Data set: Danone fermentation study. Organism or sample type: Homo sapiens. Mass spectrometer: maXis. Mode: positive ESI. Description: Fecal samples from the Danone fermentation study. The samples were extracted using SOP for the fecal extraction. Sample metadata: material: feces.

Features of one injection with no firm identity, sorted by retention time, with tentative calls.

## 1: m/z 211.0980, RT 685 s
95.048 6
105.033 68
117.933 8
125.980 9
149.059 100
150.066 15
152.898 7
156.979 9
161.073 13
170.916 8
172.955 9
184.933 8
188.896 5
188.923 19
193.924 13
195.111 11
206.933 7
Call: Likely 2-(2-Hydroxyethoxy)ethyl benzoate, O=C(OCCOCCO)c1ccccc1 (C11H14O4, [M+H]+). Class: Benzene and substituted derivatives.
Ranked candidates for C11H14O4 [M+H]+: 2-(2-Hydroxyethoxy)ethyl benzoate, O=C(OCCOCCO)c1ccccc1, p=75%; not listed, p=25%
Fragment ions: 150.066 = C9H10O2+•; 149.059 = C9H9O2+ loss of C2H6O2; 105.033 = C7H5O+ benzoyl

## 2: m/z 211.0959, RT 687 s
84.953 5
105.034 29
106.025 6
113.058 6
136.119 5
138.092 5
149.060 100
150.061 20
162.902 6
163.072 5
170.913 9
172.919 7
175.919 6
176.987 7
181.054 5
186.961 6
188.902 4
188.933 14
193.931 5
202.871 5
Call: Likely 2-(2-Hydroxyethoxy)ethyl benzoate, O=C(OCCOCCO)c1ccccc1 (C11H14O4, [M+H]+). Class: Benzene and substituted derivatives. A better scan would help confirm this.
Ranked candidates for C11H14O4 [M+H]+: 2-(2-Hydroxyethoxy)ethyl benzoate, O=C(OCCOCCO)c1ccccc1, p=73%; not listed, p=27%
Fragment ions: 149.060 = C9H9O2+ loss of C2H6O2; 105.034 = C7H5O+ benzoyl

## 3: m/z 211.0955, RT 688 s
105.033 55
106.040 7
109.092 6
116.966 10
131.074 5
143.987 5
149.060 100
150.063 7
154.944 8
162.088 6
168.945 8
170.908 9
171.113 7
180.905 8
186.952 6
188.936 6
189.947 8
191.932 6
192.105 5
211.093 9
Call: Likely 2-(2-Hydroxyethoxy)ethyl benzoate, O=C(OCCOCCO)c1ccccc1 (C11H14O4, [M+H]+). Class: Benzene and substituted derivatives. A better scan would help confirm this.
Ranked candidates for C11H14O4 [M+H]+: 2-(2-Hydroxyethoxy)ethyl benzoate, O=C(OCCOCCO)c1ccccc1, p=73%; not listed, p=27%
Fragment ions: 149.060 = C9H9O2+ loss of C2H6O2; 105.033 = C7H5O+ benzoyl

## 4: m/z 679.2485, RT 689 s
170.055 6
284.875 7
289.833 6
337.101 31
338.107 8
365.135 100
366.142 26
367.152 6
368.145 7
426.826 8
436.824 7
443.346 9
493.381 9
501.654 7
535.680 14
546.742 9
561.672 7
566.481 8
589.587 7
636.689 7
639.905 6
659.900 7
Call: Ion C35H35N8O5S+, likely [M+H]+ of C35H34N8O5S; structure open. A better scan would help confirm this.
Ranked candidates for C35H34N8O5S [M+H]+: [C-]#[N+]C(=Cc1cc2c(s1)-c1ccc(N(C)CCOC(=O)NCc3ccc(COc4nc(N)nc5nc[nH]c45)cc3)cc1C2(C)C)C(=O)OC, p=19%; COC(=O)C(C#N)=Cc1cc2c(s1)-c1ccc(N(C)CCOC(=O)NCc3ccc(COc4nc(N)nc5nc[nH]c45)cc3)cc1C2(C)C, p=7%; not listed, p=74%

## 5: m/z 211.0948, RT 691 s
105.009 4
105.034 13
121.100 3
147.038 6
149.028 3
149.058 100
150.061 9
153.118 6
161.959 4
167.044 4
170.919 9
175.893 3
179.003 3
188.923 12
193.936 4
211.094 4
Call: Ion formula probably C9H16NaO4+. A better scan would help confirm this.

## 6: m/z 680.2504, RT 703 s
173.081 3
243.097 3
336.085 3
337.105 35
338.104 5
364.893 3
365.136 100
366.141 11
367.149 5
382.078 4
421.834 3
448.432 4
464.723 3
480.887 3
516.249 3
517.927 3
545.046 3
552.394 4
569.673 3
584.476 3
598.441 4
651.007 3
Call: Ion formula probably C35H35N8O5S+. What was isolated is the M+1 isotope of that ion.

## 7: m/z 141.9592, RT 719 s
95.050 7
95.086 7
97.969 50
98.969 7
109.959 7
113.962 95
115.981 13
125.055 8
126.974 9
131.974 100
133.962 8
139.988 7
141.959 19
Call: Reads as inorganic or metal-containing ion.

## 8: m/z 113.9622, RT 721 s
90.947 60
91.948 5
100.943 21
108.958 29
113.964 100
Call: Reads as inorganic or metal-containing ion. A better scan would help confirm this.

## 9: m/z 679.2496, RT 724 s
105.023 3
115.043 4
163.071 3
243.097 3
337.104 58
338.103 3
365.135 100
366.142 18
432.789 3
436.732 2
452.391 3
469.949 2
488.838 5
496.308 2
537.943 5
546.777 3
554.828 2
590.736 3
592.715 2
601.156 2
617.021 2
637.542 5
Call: Candidate ion formulas, none certain: C35H39N2O12+, score 0.10. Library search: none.

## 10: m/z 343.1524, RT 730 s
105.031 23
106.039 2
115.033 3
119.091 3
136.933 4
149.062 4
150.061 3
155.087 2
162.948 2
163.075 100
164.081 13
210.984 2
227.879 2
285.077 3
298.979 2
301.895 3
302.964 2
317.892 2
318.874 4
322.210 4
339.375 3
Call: Likely Di(propylene glycol) dibenzoate, CC(COCC(C)OC(=O)c1ccccc1)OC(=O)c1ccccc1 or a close isomer (C20H22O5, [M+H]+). Class: Benzene and substituted derivatives. A better scan would help confirm this.
Ranked candidates for C20H22O5 [M+H]+: Di(propylene glycol) dibenzoate, CC(COCC(C)OC(=O)c1ccccc1)OC(=O)c1ccccc1, p=35%; 2-(2-benzoyloxypropoxy)propyl benzoate, CC(COC(=O)c1ccccc1)OCC(C)OC(=O)c1ccccc1, p=8%; 3-(3-benzoyloxypropoxy)propyl benzoate, O=C(OCCCOCCCOC(=O)c1ccccc1)c1ccccc1, p=7%; 2-(1-benzoyloxypropan-2-yloxy)propyl benzoate, CC(COC(=O)c1ccccc1)OC(C)COC(=O)c1ccccc1, p=6%; not listed, p=44%
Fragment ions: 163.075 = C10H11O2+ loss of C10H12O3

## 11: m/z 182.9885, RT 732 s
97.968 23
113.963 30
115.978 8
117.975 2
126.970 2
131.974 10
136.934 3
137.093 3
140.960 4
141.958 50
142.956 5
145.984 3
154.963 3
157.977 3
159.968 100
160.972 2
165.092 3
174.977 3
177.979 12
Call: Reads as inorganic or metal-containing ion.

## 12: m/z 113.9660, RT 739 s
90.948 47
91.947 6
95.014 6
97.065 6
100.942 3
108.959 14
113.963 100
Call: Reads as inorganic or metal-containing ion. A better scan would help confirm this.

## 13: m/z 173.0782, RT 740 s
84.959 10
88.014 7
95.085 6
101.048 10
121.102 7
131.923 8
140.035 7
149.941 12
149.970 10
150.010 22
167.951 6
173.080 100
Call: Fragments with one fitting formula: 95.085 C7H11+. No confident formula. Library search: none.

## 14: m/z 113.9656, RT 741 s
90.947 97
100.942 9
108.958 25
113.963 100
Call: Reads as inorganic or metal-containing ion. A better scan would help confirm this.

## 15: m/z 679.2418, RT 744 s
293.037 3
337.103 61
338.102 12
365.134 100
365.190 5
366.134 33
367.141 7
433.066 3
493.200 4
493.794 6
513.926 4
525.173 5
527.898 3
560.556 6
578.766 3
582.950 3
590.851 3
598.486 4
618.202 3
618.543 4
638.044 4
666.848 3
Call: Ion C35H35N8O5S+, likely [M+H]+ of C35H34N8O5S; structure open. A better scan would help confirm this.
Ranked candidates for C35H34N8O5S [M+H]+: [C-]#[N+]C(=Cc1cc2c(s1)-c1ccc(N(C)CCOC(=O)NCc3ccc(COc4nc(N)nc5nc[nH]c45)cc3)cc1C2(C)C)C(=O)OC, p=21%; COC(=O)C(C#N)=Cc1cc2c(s1)-c1ccc(N(C)CCOC(=O)NCc3ccc(COc4nc(N)nc5nc[nH]c45)cc3)cc1C2(C)C, p=9%; not listed, p=70%

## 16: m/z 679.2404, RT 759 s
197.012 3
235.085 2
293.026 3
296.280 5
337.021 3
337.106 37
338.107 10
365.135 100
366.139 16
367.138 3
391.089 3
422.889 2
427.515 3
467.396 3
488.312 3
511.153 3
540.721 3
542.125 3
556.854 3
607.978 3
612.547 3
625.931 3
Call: Ion formula probably C35H35N8O5S+. A better scan would help confirm this.
Ranked candidates for C35H34N8O5S [M+H]+: [C-]#[N+]C(=Cc1cc2c(s1)-c1ccc(N(C)CCOC(=O)NCc3ccc(COc4nc(N)nc5nc[nH]c45)cc3)cc1C2(C)C)C(=O)OC, p=19%; COC(=O)C(C#N)=Cc1cc2c(s1)-c1ccc(N(C)CCOC(=O)NCc3ccc(COc4nc(N)nc5nc[nH]c45)cc3)cc1C2(C)C, p=7%; not listed, p=74%

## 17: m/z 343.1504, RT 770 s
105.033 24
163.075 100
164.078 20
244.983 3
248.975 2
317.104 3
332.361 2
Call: Candidate ion formulas, none certain: C15H23N2O7+, score 0.22. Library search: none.

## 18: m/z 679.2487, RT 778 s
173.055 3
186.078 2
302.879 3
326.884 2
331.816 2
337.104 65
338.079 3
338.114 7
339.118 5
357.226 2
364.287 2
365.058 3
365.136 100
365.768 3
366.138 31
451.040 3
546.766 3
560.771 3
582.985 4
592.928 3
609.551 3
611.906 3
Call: Ion C35H35N8O5S+, likely [M+H]+ of C35H34N8O5S; structure open. A better scan would help confirm this.
Ranked candidates for C35H34N8O5S [M+H]+: [C-]#[N+]C(=Cc1cc2c(s1)-c1ccc(N(C)CCOC(=O)NCc3ccc(COc4nc(N)nc5nc[nH]c45)cc3)cc1C2(C)C)C(=O)OC, p=22%; COC(=O)C(C#N)=Cc1cc2c(s1)-c1ccc(N(C)CCOC(=O)NCc3ccc(COc4nc(N)nc5nc[nH]c45)cc3)cc1C2(C)C, p=11%; not listed, p=67%
